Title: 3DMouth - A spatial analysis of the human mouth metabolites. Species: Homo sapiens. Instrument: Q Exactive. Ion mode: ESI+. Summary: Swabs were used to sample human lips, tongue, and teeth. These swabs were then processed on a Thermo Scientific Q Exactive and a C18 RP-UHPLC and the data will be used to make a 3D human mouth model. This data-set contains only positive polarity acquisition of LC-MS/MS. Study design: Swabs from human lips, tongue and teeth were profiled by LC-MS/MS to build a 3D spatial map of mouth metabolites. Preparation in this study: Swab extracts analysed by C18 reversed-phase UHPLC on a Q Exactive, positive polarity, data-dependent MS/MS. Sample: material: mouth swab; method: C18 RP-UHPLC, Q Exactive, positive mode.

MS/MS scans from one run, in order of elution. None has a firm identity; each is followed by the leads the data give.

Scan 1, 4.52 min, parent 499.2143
83.050,23 [C5H7O+]; 87.045,18 [C4H7O2+]; 89.060,52 [C4H9O2+]; 101.060,16 [C5H9O2+]; 103.076,66 [C5H11O2+]; 111.044,60 [C6H7O2+]; 113.060,19 [C6H9O2+]; 114.092,18; 123.092,21; 129.055,25 [C6H9O3+]; 133.086,33 [C6H13O3+]; 147.102,24 [C7H15O3+]; 149.071,33; 155.070,129; 156.076,18; 173.081,56; 217.107,50; 219.076,36; 225.043,20; 251.080,25; 273.065,27; 499.214,999 [C22H36NaO11+ (precursor)]
ID: Ion C22H36NaO11+, likely [M+Na]+ of C22H36O11; structure open. Class: Carboxylic acids and derivatives. Another ion of the same compound would help confirm this.

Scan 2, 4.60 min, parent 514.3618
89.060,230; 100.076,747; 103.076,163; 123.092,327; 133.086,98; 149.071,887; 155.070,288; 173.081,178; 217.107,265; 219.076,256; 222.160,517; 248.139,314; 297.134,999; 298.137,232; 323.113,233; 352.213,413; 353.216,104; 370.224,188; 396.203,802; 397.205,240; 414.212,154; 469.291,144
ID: Fragments with one fitting formula: 123.092 C7H11N2+, 89.060 C4H9O2+. Commonly read as 89.060 (polyethylene glycol unit), though other structures fit.

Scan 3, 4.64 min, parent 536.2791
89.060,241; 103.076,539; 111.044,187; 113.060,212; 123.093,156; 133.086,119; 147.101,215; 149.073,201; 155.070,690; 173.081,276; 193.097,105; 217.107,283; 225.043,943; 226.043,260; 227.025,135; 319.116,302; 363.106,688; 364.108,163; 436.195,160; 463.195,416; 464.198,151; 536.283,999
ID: Fragments with one fitting formula: 123.093 C7H11N2+, 89.060 C4H9O2+. Commonly read as 89.060 (polyethylene glycol unit), though other structures fit.

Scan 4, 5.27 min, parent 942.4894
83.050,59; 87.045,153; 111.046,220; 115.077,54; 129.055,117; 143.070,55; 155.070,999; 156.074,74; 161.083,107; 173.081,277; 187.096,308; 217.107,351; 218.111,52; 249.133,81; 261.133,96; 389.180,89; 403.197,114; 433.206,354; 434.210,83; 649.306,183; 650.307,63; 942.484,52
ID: Fragments with one fitting formula: 115.077 C6H11O2+, 111.046 C6H7O2+, 87.045 C4H7O2+.

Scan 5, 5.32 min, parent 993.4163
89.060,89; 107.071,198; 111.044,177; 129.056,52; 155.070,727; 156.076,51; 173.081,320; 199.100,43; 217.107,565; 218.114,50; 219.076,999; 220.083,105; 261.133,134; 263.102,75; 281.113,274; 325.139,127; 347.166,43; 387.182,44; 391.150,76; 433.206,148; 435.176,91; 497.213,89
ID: Fragments with one fitting formula: 107.071 C4H11O3+, 89.060 C4H9O2+.

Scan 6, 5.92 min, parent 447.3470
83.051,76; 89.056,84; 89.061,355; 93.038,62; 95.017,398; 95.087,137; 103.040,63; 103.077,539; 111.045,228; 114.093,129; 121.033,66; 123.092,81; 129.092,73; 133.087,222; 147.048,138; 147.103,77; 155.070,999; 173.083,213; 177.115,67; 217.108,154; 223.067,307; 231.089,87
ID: Fragments with one fitting formula: 123.092 C7H11N2+, 114.093 C6H12NO+, 111.045 C6H7O2+, 103.077 C5H11O2+, 103.040 C4H7O3+, 95.087 C7H11+, 89.061 C4H9O2+, 83.051 C5H7O+. Commonly read as 89.061 (polyethylene glycol unit), though other structures fit.

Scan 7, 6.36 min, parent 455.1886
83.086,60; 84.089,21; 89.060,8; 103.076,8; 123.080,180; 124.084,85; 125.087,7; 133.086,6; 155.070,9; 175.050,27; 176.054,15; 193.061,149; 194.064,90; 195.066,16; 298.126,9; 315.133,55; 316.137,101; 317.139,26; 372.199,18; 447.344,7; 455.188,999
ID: Composition C20H32NaO10+; not identified further. Another ion of the same compound would help confirm this.

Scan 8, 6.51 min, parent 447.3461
81.071,76 [C6H9+]; 83.087,97 [C6H11+]; 89.060,483; 103.076,647 [C5H11O2+]; 111.046,280 [C6H7O2+]; 121.066,179 [C8H9O+]; 133.087,244; 147.049,94; 147.102,165 [C7H15O3+]; 149.072,201; 155.070,999; 156.076,126; 173.083,206; 193.099,102; 208.104,181; 217.109,76; 285.014,359; 307.267,117 [C20H35O2+]; 401.173,118; 413.318,146; 419.182,81; 430.353,275
ID: Tentative composition C26H48NaO4+. Another ion of the same compound would help confirm this.
